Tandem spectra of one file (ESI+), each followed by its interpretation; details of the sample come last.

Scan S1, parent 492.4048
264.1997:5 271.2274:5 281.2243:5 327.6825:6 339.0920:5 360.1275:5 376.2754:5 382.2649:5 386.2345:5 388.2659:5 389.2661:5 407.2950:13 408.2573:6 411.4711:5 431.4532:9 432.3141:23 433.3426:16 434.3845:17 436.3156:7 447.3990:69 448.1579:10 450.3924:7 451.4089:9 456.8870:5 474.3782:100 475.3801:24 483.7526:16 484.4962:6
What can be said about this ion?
Best ion formula, uncertain: C30H54NO4+. Much of the strong signal is not assigned to this ion. Observed at 5309 s.

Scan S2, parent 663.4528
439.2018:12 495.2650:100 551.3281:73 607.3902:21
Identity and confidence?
[M+H]+ of C42H63O4P, probably Tris(2,4-di-tert-butylphenyl)phosphate, CC(C)(C)c1ccc(OP(=O)(Oc2ccc(C(C)(C)C)cc2C(C)(C)C)Oc2ccc(C(C)(C)C)cc2C(C)(C)C)c(C(C)(C)C)c1. Class: Organic phosphoric acids and derivatives. Confidence 0.80. Observed at 5315 s.
Fragment ions: m/z 439.2018 C26H32O4P+; m/z 495.2650 C30H40O4P+ (C12H24 lost); m/z 551.3281 C34H48O4P+ (C8H16 lost); m/z 607.3902 C38H56O4P+ (C4H8 lost)
Chance of each structure for C42H63O4P [M+H]+: Tris(2,4-di-tert-butylphenyl)phosphate, CC(C)(C)c1ccc(OP(=O)(Oc2ccc(C(C)(C)C)cc2C(C)(C)C)Oc2ccc(C(C)(C)C)cc2C(C)(C)C)c(C(C)(C)C)c1 0.80; tris(3,5-ditert-butylphenyl) phosphate, CC(C)(C)c1cc(OP(=O)(Oc2cc(C(C)(C)C)cc(C(C)(C)C)c2)Oc2cc(C(C)(C)C)cc(C(C)(C)C)c2)cc(C(C)(C)C)c1 0.04; something else 0.16

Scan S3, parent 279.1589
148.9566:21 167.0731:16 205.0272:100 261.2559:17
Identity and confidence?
Composition C16H23O4+; not identified further. A better scan would help confirm this. Much of the strong signal is not assigned to this ion. Observed at 5307 s.

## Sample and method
Organism: Homo sapiens
Mass spectrometer: LTQ Orbitrap Velos
Method: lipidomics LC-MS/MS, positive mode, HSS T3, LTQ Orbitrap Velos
Treatment: mock infection (no virus)
Material: primary lung fibroblasts
Time: 48 h
Data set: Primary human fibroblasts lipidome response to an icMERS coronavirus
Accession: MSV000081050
